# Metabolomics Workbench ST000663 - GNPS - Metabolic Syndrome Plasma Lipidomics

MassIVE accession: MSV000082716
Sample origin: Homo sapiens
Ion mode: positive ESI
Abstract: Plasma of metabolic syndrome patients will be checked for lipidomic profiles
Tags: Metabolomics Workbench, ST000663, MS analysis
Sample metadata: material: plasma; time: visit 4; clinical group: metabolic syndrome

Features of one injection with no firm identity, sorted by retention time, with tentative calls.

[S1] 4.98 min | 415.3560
- 88.1129 <70>
- 119.0858 <128> (C9H11+)
- 151.0744 <539> (C9H11O2+)
- 163.0771 <66>
- 177.0903 <122> (C11H13O2+)
- 191.1051 <117>
- 205.1366 <53>
- 303.0900 <112>
- 303.1500 <64>
- 415.3582 <999> (C28H47O2+ (precursor))
Which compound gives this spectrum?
Tentative composition C28H47O2+. Likely class: Prenol lipids.
Possible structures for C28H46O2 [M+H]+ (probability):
- CC(C)=CCCC(C)CCCC(C)CCCC1(C)CCc2cc(O)c(C)c(C)c2O1 (15%)
- CC(=CCCC(C)CCCC1(C)CCc2c(C)c(O)cc(C)c2O1)CCCC(C)C (14%)
- CC(C)=CCCC(C)CCCC(C)CCCC1(C)CCc2c(C)c(O)cc(C)c2O1 (13%)
- CC(=CCCC(C)CCCC1(C)CCc2cc(O)c(C)c(C)c2O1)CCCC(C)C (13%)
- CC(=CCCC1(C)CCc2cc(O)c(C)c(C)c2O1)CCCC(C)CCCC(C)C (9%)
- none of these (36%)

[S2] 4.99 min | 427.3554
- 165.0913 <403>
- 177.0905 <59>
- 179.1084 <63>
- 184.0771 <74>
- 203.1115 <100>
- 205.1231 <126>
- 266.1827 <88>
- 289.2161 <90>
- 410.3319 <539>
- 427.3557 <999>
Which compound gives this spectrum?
The ion is C29H47O2+. This scan alone may not settle the call.

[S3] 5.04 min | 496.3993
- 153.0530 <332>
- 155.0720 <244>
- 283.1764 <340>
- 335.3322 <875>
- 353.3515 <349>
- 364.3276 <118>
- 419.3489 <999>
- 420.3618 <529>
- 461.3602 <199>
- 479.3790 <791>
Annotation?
Tentative composition C29H54NO5+. This scan alone may not settle the call.

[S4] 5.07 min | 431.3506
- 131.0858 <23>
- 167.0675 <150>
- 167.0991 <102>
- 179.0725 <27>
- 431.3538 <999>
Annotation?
Tentative composition C28H47O3+.

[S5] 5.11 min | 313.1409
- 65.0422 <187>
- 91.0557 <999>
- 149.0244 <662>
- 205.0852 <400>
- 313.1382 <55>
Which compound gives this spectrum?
The ion is C19H21O4+. Much of the strong signal is not assigned to this ion.

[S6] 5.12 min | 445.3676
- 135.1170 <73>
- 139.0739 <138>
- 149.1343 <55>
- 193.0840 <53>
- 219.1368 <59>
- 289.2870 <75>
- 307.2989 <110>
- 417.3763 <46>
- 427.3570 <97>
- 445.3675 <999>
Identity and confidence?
Tentative composition C29H49O3+. This scan alone may not settle the call.

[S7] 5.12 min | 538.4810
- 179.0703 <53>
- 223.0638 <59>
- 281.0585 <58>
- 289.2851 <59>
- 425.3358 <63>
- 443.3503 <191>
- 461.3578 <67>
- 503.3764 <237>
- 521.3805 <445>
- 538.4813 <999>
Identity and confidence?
Reads as siloxane background ion. This scan alone may not settle the call.

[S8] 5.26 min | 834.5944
- 184.0733 <72> (C9H12O4+•)
- 219.1752 <119> (C15H23O+)
- 236.2365 <93> (C16H30N+)
- 492.4769 <411> (C32H62NO2+)
- 510.4869 <61> (C32H64NO3+)
- 705.3952 <141>
- 761.4626 <60>
- 816.5851 <499> (C44H82NO12+ (H2O lost))
- 817.5144 <194>
- 834.5908 <999> (C44H84NO13+ (precursor))
Identity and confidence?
A weak lead: Hex2Cer 32:1;O2, C44H83NO13, [M+H]+.

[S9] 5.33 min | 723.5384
- 500.4857 <7>
- 540.4749 <179>
- 664.4678 <289> (C36H68NNaO6P+ (C3H9N lost))
- 721.2402 <6>
- 723.5409 <999> (C39H77N2NaO6P+ (precursor))
Annotation?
A weak lead: SM 34:2;O2, C39H77N2O6P, [M+Na]+.

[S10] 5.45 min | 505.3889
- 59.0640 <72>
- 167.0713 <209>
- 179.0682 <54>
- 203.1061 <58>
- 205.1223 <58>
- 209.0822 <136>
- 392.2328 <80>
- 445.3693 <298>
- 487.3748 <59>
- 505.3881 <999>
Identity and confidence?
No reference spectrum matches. No confident formula. Precursor loses C2H4O2 to 445.3693. Fragments with one fitting formula: 167.0713 C9H11O3+.

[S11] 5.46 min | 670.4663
- 119.0861 <234> (C9H11+)
- 385.2961 <31>
- 519.3635 <36>
- 651.3140 <24>
- 653.4375 <999> (C40H61O7+ (NH3 lost))
- 670.4686 <301> (C40H64NO7+ (precursor))
What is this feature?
Ion C40H64NO7+, likely [M+NH4]+ of C40H60O7; structure open.
Possible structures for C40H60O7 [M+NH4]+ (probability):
- CCCCCCCCCCCCCCCCCC(=O)OCC(O)C1OC(c2ccc(C)cc2)OC2COC(c3ccc(C)cc3)OC21 (30%)
- CCCCCCCCCCCCCCCCCC(=O)OCC(O)C1OC(c2ccc(C)c(C)c2)OC2COC(c3ccccc3)OC21 (in silico) (3%)
- CCCCCCCCCCCCCCCC(=O)OCC(O)C1OC(c2ccc(CC)cc2)OC2COC(c3ccc(CC)cc3)OC21 (in silico) (3%)
- none of these (64%)

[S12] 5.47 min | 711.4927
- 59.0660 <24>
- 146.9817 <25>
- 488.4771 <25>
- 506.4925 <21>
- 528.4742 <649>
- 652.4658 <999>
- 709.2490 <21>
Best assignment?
Tentative composition C42H67N2O7+. Another ion of the same compound would help confirm this.

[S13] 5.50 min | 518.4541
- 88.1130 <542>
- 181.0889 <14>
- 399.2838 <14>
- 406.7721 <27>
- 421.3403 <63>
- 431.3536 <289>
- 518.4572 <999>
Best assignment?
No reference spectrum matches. Formula candidates: C33H60NO3+ (score 0.54, explains 70%). The first would be C33H59NO3 as [M+H]+. If C33H60NO3+: assigned ions: 431.3536 C28H47O3+, 88.1130 C5H14N+.

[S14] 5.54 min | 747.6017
- 125.0016 <21>
- 184.0729 <414> (C5H15NO4P+)
- 308.2918 <10>
- 689.5559 <202> (C38H78N2O6P+ (C3H6O lost))
- 691.3755 <10>
- 729.5876 <28> (C41H82N2O6P+ (H2O lost))
- 729.6255 <12>
- 730.5193 <12>
- 745.4024 <10>
- 747.5970 <999> (C41H84N2O7P+ (precursor))
What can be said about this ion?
A weak lead: SM 36:1;O3, C41H83N2O7P, [M+H]+. This scan alone may not settle the call.

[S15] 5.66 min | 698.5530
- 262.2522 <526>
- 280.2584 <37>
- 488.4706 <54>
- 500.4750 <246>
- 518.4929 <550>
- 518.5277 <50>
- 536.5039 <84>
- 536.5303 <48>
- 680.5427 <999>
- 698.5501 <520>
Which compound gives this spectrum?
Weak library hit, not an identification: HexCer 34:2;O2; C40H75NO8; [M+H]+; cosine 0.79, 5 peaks. No confident formula. Precursor loses H2O to 680.5427, C6H12O6 to 518.4929.

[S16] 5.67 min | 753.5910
- 146.9813 <7>
- 184.0741 <316> (C5H15NO4P+)
- 548.4716 <11>
- 556.5175 <7>
- 569.4583 <11>
- 570.4541 <49>
- 693.4485 <19>
- 694.4507 <98>
- 735.5851 <17> (C43H80N2O5P+ (H2O lost))
- 753.5880 <999> (C43H82N2O6P+ (precursor))
Identity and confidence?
Ion C43H82N2O6P+, likely [M+H]+ of C43H81N2O6P; structure open.

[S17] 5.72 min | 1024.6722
- 184.0741 <52>
- 264.2653 <125>
- 502.5020 <96> (C34H64NO+)
- 520.5089 <737>
- 538.5234 <119>
- 682.5700 <90>
- 844.6147 <167> (C46H86NO12+ (C6H12O6 lost))
- 862.6264 <96> (C46H88NO13+ (C6H10O5 lost))
- 1006.6661 <781> (C52H96NO17+ (H2O lost))
- 1024.6743 <999> (C52H98NO18+ (precursor))
Annotation?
Tentatively iGb3Cer d18:1/16:0, CCCCCCCCCCCCCC=CC(O)C(COC1OC(CO)C(OC2OC(CO)C(O)C(OC3OC(CO)C(O)C(O)C3O)C2O)C(O)C1O)NC(=O)CCCCCCCCCCCCCCC or a related isomer (C52H97NO18, [M+H]+). This scan alone may not settle the call.

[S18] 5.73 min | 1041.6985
- 264.2701 <51> (C18H34N+)
- 502.4945 <38>
- 520.5074 <459>
- 538.5223 <99>
- 682.5699 <45>
- 844.6125 <100> (C46H86NO12+ (C6H15NO6 lost))
- 862.6246 <75> (C46H88NO13+ (C6H13NO5 lost))
- 1006.6674 <608> (C52H96NO17+ (H2O + NH3 lost))
- 1024.6747 <999> (C52H98NO18+ (NH3 lost))
- 1041.6862 <93>
Best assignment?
Ion C52H101N2O18+, likely [M+NH4]+ of C52H97NO18; structure open.
Possible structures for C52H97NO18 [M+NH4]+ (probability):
- CCCCCCCCCCCCCC=CC(O)C(COC1OC(CO)C(OC2OC(CO)C(OC3OC(CO)C(O)C(O)C3O)C(O)C2O)C(O)C1O)NC(=O)CCCCCCCCCCCCCCC (30%)
- iGb3Cer d18:0/16:1, CCCCCCCCCC=CCCCCC(=O)NC(COC1OC(CO)C(OC2OC(CO)C(O)C(OC3OC(CO)C(O)C(O)C3O)C2O)C(O)C1O)C(O)CCCCCCCCCCCCCCC (9%)
- CCCCCCCCCCCCCC=CC(O)C(COC1OC(COC2OC(COC3OC(CO)C(O)C(O)C3O)C(O)C(O)C2O)C(O)C(O)C1O)NC(=O)CCCCCCCCCCCCCCC (6%)
- CCCCCCCCCCC=CCCCCCCCCCCCC(=O)NC(COC1OC(CO)C(OC2OC(CO)C(OC3OC(CO)C(O)C(O)C3O)C(O)C2O)C(O)C1O)C(O)CCCCCCC (3%)
- none of these (52%)

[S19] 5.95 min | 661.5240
- 264.2696 <125> (C18H34N+)
- 280.2671 <57>
- 502.4984 <420> (C34H64NO+ (C2H10NO5P lost))
- 520.5068 <999> (C34H66NO2+ (C2H8NO4P lost))
- 600.4615 <25>
- 600.4827 <43>
- 643.5074 <85>
- 661.5278 <563> (C36H74N2O6P+ (precursor))
What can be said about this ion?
Probably PE-Cer 34:1;O2, C36H73N2O6P, as [M+H]+.

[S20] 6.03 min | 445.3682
- 137.0592 <192> (C8H9O2+)
- 165.0907 <178> (C10H13O2+)
- 203.1428 <132> (C14H19O+)
- 384.2735 <109>
- 384.7745 <327>
- 385.3482 <327> (C27H45O+ (C2H4O2 lost))
- 403.3634 <223>
- 417.3752 <586> (C28H49O2+ (CO lost))
- 427.3534 <325>
- 445.3704 <999> (C29H49O3+ (precursor))
Which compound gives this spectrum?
The ion is C29H49O3+. This scan alone may not settle the call.
Possible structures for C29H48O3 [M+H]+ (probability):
- COC(=O)C1C(=O)CCC2(C)C1CCC1C3CCC(C(C)CCCC(C)C)C3(C)CCC12 (4%)
- Schleicherastatin 5, CCC(CC(O)C(C)C1CCC2C3C(=O)C=C4CC(O)CCC4(C)C3CCC12C)C(C)C (4%)
- 4alpha-carboxy-4beta-methyl-5alpha-cholest-8-en-3beta-ol, CC(C)CCCC(C)C1CCC2C3=C(CCC21C)C1(C)CCC(O)C(C)(C(=O)O)C1CC3 (3%)
- none of these (89%)

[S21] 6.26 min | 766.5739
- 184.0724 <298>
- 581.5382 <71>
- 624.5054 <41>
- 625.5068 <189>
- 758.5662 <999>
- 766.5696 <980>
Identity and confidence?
The ion is C44H81NO7P+.

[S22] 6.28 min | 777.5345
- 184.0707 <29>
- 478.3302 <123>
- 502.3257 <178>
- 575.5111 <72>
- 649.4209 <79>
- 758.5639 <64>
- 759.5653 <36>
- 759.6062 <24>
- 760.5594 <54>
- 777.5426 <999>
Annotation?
Tentative composition C40H78N2O10P+. This scan alone may not settle the call.

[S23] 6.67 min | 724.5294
- 203.1794 <46> (C15H23+)
- 266.2836 <41> (C18H36N+)
- 269.2254 <33>
- 279.2679 <42> (C19H35O+)
- 361.2733 <820> (C23H37O3+)
- 364.2609 <479> (C18H39NO4P+)
- 484.2799 <85> (C25H43NO6P+)
- 583.5071 <300> (C39H67O3+ (C2H8NO4P lost))
- 706.5120 <41>
- 724.5242 <999> (C41H75NO7P+ (precursor))
Which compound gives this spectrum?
A weak lead: PE O-36:5, C41H74NO7P, [M+H]+.

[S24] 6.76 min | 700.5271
- 266.2842 <31>
- 279.2688 <37> (C19H35O+)
- 337.2750 <818> (C21H37O3+)
- 364.2622 <355>
- 438.2988 <16>
- 460.2821 <48> (C23H43NO6P+)
- 559.5081 <218> (C37H67O3+ (C2H8NO4P lost))
- 682.5173 <25>
- 700.5276 <999> (C39H75NO7P+ (precursor))
Which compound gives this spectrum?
A weak lead: PE O-34:3, C39H74NO7P, [M+H]+.

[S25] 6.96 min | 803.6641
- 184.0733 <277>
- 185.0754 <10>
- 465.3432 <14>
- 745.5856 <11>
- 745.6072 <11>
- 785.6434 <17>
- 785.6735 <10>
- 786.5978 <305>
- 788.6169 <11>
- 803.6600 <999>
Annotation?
Tentative composition C45H92N2O7P+.

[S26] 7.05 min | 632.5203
- 261.2230 <70> (C18H29O+)
- 311.2536 <128>
- 333.2416 <83> (C21H33O3+)
- 335.2593 <288> (C21H35O3+)
- 337.2747 <693> (C21H37O3+)
- 339.2899 <106> (C21H39O3+)
- 597.4875 <999> (C39H65O4+ (H2O + NH3 lost))
- 615.4872 <229>
- 615.5080 <350>
- 632.5286 <452> (C39H70NO5+ (precursor))
Annotation?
Tentative composition C39H70NO5+. This scan alone may not settle the call.

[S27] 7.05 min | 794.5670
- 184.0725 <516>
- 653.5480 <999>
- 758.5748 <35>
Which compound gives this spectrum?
Tentative composition C45H81NO8P+.

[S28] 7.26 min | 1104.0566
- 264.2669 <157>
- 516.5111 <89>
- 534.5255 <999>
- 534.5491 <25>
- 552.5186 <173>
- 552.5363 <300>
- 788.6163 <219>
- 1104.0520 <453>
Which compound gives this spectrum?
Tentative composition C70H139N2O6+. Much of the strong signal is not assigned to this ion.

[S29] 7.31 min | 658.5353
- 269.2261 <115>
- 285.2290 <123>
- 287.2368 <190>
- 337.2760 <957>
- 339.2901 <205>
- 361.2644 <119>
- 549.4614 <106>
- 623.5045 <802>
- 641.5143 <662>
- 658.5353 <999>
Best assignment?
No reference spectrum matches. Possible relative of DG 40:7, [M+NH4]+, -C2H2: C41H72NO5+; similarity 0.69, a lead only. No confident formula.

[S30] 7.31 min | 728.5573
- 294.3145 <31> (C20H40N+)
- 307.2992 <41> (C21H39O+)
- 337.2740 <743> (C21H37O3+)
- 339.2883 <53> (C21H39O3+)
- 390.2767 <21>
- 392.2920 <371> (C20H43NO4P+)
- 460.2833 <53> (C23H43NO6P+)
- 587.5380 <237> (C39H71O3+ (C2H8NO4P lost))
- 710.5464 <31> (C41H77NO6P+ (H2O lost))
- 728.5574 <999> (C41H79NO7P+ (precursor))
Identity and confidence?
A weak lead: PE O-36:3, C41H78NO7P, [M+H]+.

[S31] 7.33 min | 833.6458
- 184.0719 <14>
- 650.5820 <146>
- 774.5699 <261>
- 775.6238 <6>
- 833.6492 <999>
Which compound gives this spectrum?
The ion is C47H91N2NaO6P+.

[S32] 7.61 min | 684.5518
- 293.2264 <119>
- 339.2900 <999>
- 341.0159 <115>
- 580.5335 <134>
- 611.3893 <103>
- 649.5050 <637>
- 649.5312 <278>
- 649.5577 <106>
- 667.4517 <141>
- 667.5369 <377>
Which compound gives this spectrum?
Tentative composition C43H74NO5+.

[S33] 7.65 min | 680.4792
- 439.2008 <52> (C26H32O4P+)
- 495.2655 <235> (C30H40O4P+ (C12H27N lost))
- 551.3266 <271> (C34H48O4P+ (C8H19N lost))
- 607.3906 <360> (C38H56O4P+ (C4H11N lost))
- 663.4533 <999> (C42H64O4P+ (NH3 lost))
- 680.4810 <82> (C42H67NO4P+ (precursor))
Identity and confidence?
Likely Tris(2,4-di-tert-butylphenyl)phosphate, CC(C)(C)c1ccc(OP(=O)(Oc2ccc(C(C)(C)C)cc2C(C)(C)C)Oc2ccc(C(C)(C)C)cc2C(C)(C)C)c(C(C)(C)C)c1 or a close isomer (C42H63O4P, [M+NH4]+). Likely class: Organic phosphoric acids and derivatives.
Possible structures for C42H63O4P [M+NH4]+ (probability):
- Tris(2,4-di-tert-butylphenyl)phosphate, CC(C)(C)c1ccc(OP(=O)(Oc2ccc(C(C)(C)C)cc2C(C)(C)C)Oc2ccc(C(C)(C)C)cc2C(C)(C)C)c(C(C)(C)C)c1 (39%)
- tris(3,5-ditert-butylphenyl) phosphate, CC(C)(C)c1cc(OP(=O)(Oc2cc(C(C)(C)C)cc(C(C)(C)C)c2)Oc2cc(C(C)(C)C)cc(C(C)(C)C)c2)cc(C(C)(C)C)c1 (4%)
- none of these (57%)

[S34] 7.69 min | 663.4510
- 339.2902 <31>
- 374.9811 <13>
- 439.2033 <237> (C26H32O4P+)
- 495.2698 <640>
- 551.3253 <487> (C34H48O4P+ (C8H16 lost))
- 601.5364 <25>
- 607.3952 <447> (C38H56O4P+ (C4H8 lost))
- 607.4350 <42>
- 663.4536 <999> (C42H64O4P+ (precursor))
Best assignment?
Likely Tris(2,4-di-tert-butylphenyl)phosphate, CC(C)(C)c1ccc(OP(=O)(Oc2ccc(C(C)(C)C)cc2C(C)(C)C)Oc2ccc(C(C)(C)C)cc2C(C)(C)C)c(C(C)(C)C)c1 (C42H63O4P, [M+H]+).
Possible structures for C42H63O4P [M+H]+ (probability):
- Tris(2,4-di-tert-butylphenyl)phosphate, CC(C)(C)c1ccc(OP(=O)(Oc2ccc(C(C)(C)C)cc2C(C)(C)C)Oc2ccc(C(C)(C)C)cc2C(C)(C)C)c(C(C)(C)C)c1 (79%)
- tris(3,5-ditert-butylphenyl) phosphate, CC(C)(C)c1cc(OP(=O)(Oc2cc(C(C)(C)C)cc(C(C)(C)C)c2)Oc2cc(C(C)(C)C)cc(C(C)(C)C)c2)cc(C(C)(C)C)c1 (4%)
- none of these (17%)
